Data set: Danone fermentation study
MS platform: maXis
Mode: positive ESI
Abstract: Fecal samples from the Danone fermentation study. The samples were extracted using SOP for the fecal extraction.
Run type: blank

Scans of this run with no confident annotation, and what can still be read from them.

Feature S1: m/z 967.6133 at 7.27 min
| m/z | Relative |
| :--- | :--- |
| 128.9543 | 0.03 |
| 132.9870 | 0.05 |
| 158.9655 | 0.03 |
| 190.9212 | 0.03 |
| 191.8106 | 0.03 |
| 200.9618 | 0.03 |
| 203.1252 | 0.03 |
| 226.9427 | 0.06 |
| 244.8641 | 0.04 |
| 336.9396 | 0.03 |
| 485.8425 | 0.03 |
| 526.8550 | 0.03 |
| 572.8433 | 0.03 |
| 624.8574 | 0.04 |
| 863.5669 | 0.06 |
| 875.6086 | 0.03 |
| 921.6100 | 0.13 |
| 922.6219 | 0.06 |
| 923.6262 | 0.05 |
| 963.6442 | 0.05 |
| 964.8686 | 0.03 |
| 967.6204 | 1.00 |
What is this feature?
Losses from the precursor: CO2 to 923.6262, CH2O2 to 921.6100.

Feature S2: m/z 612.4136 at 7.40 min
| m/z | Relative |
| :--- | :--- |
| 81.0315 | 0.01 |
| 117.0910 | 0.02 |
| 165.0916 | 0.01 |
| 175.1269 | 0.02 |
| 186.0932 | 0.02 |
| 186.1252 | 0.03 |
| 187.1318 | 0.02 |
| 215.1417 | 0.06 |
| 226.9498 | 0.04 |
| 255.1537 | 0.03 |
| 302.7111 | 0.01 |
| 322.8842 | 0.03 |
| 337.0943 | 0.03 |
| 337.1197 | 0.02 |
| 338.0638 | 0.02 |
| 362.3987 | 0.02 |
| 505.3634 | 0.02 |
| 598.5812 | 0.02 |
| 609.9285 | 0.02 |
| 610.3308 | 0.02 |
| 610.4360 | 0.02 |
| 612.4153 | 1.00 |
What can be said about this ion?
Small ions: 165.0916 C10H13O2+, 117.0910 C6H13O2+.

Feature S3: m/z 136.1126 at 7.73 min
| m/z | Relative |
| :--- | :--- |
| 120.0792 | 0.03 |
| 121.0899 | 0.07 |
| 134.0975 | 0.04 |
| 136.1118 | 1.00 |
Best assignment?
Ion formula probably C9H14N+. This scan alone may not settle the call.

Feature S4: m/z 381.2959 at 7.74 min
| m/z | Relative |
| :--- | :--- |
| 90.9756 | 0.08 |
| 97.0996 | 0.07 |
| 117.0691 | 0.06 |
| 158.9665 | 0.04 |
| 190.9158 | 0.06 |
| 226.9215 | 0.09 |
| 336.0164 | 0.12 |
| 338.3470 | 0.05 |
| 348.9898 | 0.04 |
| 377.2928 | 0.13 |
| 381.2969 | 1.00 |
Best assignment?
Ion formula probably C21H42NaO4+. Another ion of the same compound would help confirm this.

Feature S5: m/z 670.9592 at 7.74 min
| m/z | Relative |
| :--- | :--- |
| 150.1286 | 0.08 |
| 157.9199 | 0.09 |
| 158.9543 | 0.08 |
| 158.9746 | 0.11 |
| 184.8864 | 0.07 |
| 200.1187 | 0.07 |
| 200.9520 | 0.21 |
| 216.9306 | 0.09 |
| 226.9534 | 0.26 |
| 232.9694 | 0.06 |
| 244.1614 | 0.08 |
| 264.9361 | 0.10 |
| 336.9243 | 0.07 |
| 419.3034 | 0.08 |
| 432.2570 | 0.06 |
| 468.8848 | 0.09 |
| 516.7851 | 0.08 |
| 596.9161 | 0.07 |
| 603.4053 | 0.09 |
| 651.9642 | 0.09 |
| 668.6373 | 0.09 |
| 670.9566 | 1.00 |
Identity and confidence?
Reads as inorganic or metal-containing ion.

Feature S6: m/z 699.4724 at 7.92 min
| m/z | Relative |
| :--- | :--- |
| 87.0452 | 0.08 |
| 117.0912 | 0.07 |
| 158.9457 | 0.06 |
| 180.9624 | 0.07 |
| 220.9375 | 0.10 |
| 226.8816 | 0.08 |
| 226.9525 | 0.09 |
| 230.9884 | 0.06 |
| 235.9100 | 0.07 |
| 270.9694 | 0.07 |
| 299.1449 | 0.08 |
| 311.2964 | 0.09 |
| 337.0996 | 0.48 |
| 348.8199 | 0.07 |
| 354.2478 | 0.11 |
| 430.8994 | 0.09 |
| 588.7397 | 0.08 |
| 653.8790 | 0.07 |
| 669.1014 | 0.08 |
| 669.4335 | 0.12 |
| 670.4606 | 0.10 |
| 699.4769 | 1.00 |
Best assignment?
Small ions: 117.0912 C6H13O2+.

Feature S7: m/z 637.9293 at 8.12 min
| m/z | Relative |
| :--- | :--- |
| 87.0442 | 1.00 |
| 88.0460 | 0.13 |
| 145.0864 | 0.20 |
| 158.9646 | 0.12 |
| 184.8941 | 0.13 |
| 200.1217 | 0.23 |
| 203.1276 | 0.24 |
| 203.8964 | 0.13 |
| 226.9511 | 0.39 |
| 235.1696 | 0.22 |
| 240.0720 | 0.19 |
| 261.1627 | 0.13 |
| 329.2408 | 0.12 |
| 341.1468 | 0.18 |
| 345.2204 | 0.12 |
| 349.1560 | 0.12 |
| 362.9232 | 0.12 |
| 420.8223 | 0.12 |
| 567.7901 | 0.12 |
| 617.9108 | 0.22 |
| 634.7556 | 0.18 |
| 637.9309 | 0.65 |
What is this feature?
Small ions: 145.0864 C7H13O3+, 87.0442 C4H7O2+.

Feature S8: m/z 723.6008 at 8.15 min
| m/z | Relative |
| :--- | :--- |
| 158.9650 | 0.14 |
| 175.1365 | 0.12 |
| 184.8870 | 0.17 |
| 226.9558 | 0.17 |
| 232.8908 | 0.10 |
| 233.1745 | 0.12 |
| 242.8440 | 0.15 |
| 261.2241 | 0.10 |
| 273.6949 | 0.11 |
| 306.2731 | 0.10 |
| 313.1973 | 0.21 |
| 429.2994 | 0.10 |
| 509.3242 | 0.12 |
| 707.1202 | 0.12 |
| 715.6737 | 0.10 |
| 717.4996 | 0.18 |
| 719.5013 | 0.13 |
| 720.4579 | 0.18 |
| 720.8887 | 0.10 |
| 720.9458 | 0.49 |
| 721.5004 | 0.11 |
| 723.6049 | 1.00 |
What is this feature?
Ion formula probably C44H80N2NaO4+. Another ion of the same compound would help confirm this. Much of the strong signal is not assigned to this ion.
